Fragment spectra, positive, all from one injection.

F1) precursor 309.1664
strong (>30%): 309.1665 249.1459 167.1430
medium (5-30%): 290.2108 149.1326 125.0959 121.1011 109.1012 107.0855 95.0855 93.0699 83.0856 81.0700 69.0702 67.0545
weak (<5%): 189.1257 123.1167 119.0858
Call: Best ion formula, uncertain: C15H26NaO5+. A better scan would help confirm this. RT = 299 s.
Peak formulas, by exact mass: m/z 309.1665 precursor | m/z 249.1459 C13H22NaO3+ loss of C2H4O2 | m/z 189.1257 C11H18NaO+ loss of C4H8O4 | m/z 167.1430 C11H19O+ loss of C4H7NaO4 | m/z 149.1326 C11H17+ loss of C4H9NaO5 | m/z 125.0959 C8H13O+ loss of C7H13NaO4 | m/z 123.1167 C9H15+ loss of C6H11NaO5 | m/z 121.1011 C9H13+ loss of C6H13NaO5 | m/z 119.0858 C9H11+ loss of C6H15NaO5 | m/z 109.1012 C8H13+ | m/z 107.0855 C8H11+ | m/z 95.0855 C7H11+ | m/z 93.0699 C7H9+ | m/z 83.0856 C6H11+ | m/z 81.0700 C6H9+ | m/z 69.0702 C5H9+ | m/z 67.0545 C5H7+

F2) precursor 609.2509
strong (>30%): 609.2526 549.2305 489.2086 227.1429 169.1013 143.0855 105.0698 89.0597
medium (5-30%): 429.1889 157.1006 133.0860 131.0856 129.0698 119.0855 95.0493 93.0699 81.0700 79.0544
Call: C28H42NaO13+; most likely C28H42O13 as [M+Na]+. No structure assigned. RT = 300 s.
Peak formulas, by exact mass: m/z 609.2526 precursor | m/z 549.2305 C26H38NaO11+ loss of C2H4O2 | m/z 489.2086 C24H34NaO9+ loss of C4H8O4 | m/z 429.1889 C22H30NaO7+ loss of C6H12O6 | m/z 227.1429 C16H19O+ | m/z 169.1013 C13H13+ | m/z 157.1006 C12H13+ | m/z 143.0855 C11H11+ | m/z 133.0860 C6H13O3+ | m/z 131.0856 C10H11+ | m/z 129.0698 C10H9+ | m/z 119.0855 C9H11+ | m/z 105.0698 C8H9+ | m/z 95.0493 C6H7O+ | m/z 93.0699 C7H9+ | m/z 89.0597 C4H9O2+ | m/z 81.0700 C6H9+ | m/z 79.0544 C6H7+

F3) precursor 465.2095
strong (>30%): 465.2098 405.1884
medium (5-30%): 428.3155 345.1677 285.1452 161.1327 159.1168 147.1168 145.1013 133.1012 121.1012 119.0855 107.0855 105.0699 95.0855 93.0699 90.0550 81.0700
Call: Precursor loses C2H4O2 to 405.1884, C6H12O6 to 285.1452. Low-mass fragments fit 161.1327 C12H17+, 159.1168 C12H15+, 147.1168 C11H15+, 145.1013 C11H13+, 133.1012 C10H13+, 121.1012 C9H13+, 119.0855 C9H11+, 107.0855 C8H11+, 105.0699 C8H9+, 95.0855 C7H11+, 93.0699 C7H9+, 90.0550 C3H8NO2+, 81.0700 C6H9+. Formula: undetermined. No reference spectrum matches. RT = 299 s

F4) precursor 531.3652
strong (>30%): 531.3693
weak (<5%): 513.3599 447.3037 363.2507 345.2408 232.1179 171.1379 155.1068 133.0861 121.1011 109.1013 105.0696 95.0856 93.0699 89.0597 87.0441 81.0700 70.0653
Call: Low-mass fragments fit 155.1068 C9H15O2+, 133.0861 C6H13O3+, 121.1011 C9H13+, 109.1013 C8H13+, 105.0696 C8H9+, 95.0856 C7H11+, 93.0699 C7H9+, 89.0597 C4H9O2+, 87.0441 C4H7O2+, 81.0700 C6H9+, 70.0653 C4H8N+. Possible markers: 133.0861 (polyethylene glycol unit), 89.0597 (polyethylene glycol unit), 70.0653 (proline immonium). Formula: undetermined. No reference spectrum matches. RT = 298 s

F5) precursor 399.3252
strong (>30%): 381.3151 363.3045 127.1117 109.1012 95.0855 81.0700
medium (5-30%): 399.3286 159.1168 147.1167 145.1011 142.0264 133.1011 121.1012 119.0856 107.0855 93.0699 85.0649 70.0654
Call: Precursor loses H2O to 381.3151, 2 H2O to 363.3045. Low-mass fragments fit 159.1168 C12H15+, 147.1167 C11H15+, 145.1011 C11H13+, 133.1011 C10H13+, 127.1117 C8H15O+, 121.1012 C9H13+, 119.0856 C9H11+, 109.1012 C8H13+, 107.0855 C8H11+, 95.0855 C7H11+, 93.0699 C7H9+, 85.0649 C5H9O+, 81.0700 C6H9+, 70.0654 C4H8N+. Possible markers: 70.0654 (proline immonium). Formula: undetermined. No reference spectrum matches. RT = 299 s

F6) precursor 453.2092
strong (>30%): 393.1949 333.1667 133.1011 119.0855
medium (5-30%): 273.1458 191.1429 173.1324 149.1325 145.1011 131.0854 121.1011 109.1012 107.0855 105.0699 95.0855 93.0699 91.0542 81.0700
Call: Precursor loses C6H12O6 to 273.1458. Low-mass fragments fit 173.1324 C13H17+, 149.1325 C11H17+, 145.1011 C11H13+, 133.1011 C10H13+, 131.0854 C10H11+, 121.1011 C9H13+, 119.0855 C9H11+, 109.1012 C8H13+, 107.0855 C8H11+, 105.0699 C8H9+, 95.0855 C7H11+, 93.0699 C7H9+, 91.0542 C7H7+, 81.0700 C6H9+. Possible markers: 91.0542 (benzyl or tropylium). Formula: undetermined. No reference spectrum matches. RT = 298 s

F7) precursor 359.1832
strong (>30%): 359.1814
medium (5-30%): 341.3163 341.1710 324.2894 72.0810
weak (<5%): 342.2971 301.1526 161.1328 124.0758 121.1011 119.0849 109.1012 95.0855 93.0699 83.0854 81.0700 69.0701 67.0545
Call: Best ion formula, uncertain: C19H28NaO5+. RT = 296 s

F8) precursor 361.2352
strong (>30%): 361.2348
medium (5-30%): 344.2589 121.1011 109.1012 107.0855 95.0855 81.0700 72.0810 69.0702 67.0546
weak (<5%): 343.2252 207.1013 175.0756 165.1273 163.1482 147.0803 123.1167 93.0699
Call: Precursor loses H2O to 343.2252. Low-mass fragments fit 163.1482 C12H19+, 123.1167 C9H15+, 121.1011 C9H13+, 109.1012 C8H13+, 107.0855 C8H11+, 95.0855 C7H11+, 93.0699 C7H9+, 81.0700 C6H9+, 72.0810 C4H10N+, 69.0702 C5H9+, 67.0546 C5H7+. Formula: undetermined. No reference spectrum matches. RT = 297 s

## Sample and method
Organism or sample type: Homo sapiens
MS platform: Q Exactive
Study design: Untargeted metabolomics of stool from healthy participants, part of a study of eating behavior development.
This injection: method: C18 RP-UHPLC, Q Exactive, positive mode; extract: ethanol-water (9:1); material: stool; clinical group: healthy
Data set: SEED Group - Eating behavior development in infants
Keywords: Metabolomics
